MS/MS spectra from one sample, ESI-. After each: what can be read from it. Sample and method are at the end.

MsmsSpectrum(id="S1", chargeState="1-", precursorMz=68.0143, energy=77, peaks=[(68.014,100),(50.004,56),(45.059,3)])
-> Mass differences fit H2O to 50.004. Likely formula C3H3NO ([M-H]-, ion C3H2NO-). Confidence 0.91. RT 0.4 min.

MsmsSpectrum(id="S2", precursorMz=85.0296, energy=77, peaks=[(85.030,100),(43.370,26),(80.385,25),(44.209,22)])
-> Composition C4H5O2-; not identified further. This scan alone may not settle the call. RT 0.4 min.

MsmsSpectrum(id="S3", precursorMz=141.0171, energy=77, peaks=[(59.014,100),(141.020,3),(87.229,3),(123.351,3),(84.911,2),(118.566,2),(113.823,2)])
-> Probably not a sample metabolite as such: salt cluster ion, C4H6O4Na-. This scan alone may not settle the call. Confidence 0.95. RT 0.3 min.

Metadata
Species: Escherichia coli
Instrument: Thermo Orbitrap Exploris 240
Strain: clinical isolate
Dose: 4x MIC
Time: 4 h
Material: bacterial cell pellet
Data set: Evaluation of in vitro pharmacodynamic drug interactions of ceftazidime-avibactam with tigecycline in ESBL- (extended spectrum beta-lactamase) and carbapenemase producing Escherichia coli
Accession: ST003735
